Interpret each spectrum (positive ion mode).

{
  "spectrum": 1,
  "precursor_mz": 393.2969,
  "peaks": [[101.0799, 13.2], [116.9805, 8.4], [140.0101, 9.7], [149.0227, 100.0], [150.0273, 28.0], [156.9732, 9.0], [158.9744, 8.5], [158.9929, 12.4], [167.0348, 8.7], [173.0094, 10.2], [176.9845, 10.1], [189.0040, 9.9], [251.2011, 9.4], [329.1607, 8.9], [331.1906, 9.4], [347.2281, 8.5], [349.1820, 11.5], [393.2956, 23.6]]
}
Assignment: Tentative composition C22H42NaO4+. This scan alone may not settle the call. Observed at 661 s.

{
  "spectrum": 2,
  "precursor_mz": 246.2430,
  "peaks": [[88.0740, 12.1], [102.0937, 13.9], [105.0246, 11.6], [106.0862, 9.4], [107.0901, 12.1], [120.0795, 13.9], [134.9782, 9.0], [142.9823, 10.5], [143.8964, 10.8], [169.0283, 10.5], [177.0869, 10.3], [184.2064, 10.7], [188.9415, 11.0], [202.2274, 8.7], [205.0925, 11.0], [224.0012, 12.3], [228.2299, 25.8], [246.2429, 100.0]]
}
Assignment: Tentative composition C14H32NO2+. Observed at 827 s.

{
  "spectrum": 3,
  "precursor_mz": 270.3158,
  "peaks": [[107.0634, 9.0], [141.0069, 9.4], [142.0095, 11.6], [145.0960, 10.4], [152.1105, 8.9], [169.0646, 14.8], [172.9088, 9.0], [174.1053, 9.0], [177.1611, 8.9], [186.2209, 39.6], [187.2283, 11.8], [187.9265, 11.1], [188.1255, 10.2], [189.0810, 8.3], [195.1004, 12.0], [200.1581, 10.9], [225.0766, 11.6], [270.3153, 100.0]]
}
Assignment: Tentative composition C18H40N+. Observed at 852 s.

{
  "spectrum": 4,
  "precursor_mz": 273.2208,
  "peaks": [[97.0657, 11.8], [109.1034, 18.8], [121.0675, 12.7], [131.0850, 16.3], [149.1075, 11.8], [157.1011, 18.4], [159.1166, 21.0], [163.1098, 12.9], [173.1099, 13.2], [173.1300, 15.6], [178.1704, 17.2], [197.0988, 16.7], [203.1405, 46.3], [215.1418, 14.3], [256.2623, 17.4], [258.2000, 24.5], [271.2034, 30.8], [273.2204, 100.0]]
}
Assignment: Tentative composition C19H29O+. This scan alone may not settle the call. Observed at 889 s.

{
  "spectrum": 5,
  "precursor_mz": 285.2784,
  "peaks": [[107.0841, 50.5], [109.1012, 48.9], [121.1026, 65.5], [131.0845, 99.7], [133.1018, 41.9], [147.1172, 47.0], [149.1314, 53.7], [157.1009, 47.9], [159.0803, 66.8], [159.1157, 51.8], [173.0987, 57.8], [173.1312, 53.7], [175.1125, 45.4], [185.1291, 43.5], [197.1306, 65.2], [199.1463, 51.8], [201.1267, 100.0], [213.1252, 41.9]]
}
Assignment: Tentative composition C18H37O2+. This scan alone may not settle the call. Observed at 890 s.

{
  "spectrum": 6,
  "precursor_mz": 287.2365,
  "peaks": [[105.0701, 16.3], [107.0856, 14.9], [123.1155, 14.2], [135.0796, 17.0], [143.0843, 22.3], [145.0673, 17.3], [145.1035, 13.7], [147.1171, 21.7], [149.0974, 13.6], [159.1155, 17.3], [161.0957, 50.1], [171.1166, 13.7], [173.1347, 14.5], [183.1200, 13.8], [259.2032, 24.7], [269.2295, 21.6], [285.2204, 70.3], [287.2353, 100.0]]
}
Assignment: Ion formula C20H31O+; adduct and structure open. Observed at 893 s.
Annotated peaks: m/z 105.0701 C8H9+ (C12H22O lost); m/z 107.0856 C8H11+ (C12H20O lost); m/z 123.1155 C9H15+ (C11H16O lost); m/z 135.0796 C9H11O+ (C11H20 lost); m/z 143.0843 C11H11+ (C9H20O lost); m/z 147.1171 C11H15+ (C9H16O lost); m/z 149.0974 C10H13O+ (C10H18 lost); m/z 159.1155 C12H15+ (C8H16O lost); m/z 161.0957 C11H13O+ (C9H18 lost); m/z 171.1166 C13H15+ (C7H16O lost); m/z 259.2032 C18H27O+ (C2H4 lost); m/z 269.2295 C20H29+ (H2O lost); m/z 287.2353 C20H31O+ (precursor)

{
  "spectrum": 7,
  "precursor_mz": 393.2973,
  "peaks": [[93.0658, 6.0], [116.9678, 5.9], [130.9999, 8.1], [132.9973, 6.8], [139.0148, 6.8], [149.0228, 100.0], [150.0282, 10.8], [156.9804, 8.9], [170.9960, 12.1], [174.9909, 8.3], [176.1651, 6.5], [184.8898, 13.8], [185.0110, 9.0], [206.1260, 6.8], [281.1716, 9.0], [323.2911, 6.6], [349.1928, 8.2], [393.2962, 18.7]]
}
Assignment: Tentative composition C22H42NaO4+. This spectrum alone may not be enough to confirm it. Observed at 902 s.

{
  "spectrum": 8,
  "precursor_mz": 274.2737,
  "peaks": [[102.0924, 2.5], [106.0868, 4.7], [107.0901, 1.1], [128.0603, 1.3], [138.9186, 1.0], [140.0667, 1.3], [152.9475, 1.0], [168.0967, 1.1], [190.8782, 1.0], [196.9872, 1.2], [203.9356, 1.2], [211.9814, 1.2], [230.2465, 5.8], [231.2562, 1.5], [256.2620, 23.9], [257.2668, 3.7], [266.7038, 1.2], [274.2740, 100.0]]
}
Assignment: Ion C16H36NO2+, likely [M+H]+ of C16H35NO2; structure open. Observed at 1078 s.
Annotated peaks: m/z 102.0924 C5H12NO+ (C11H24O lost); m/z 106.0868 C4H12NO2+ (C12H24 lost); m/z 230.2465 C14H32NO+ (C2H4O lost); m/z 256.2620 C16H34NO+ (H2O lost); m/z 274.2740 C16H36NO2+ (precursor)

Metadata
Instrument: maXis
Run type: blank
Study: Cave Bacteria Metabolic Profiling
Accession: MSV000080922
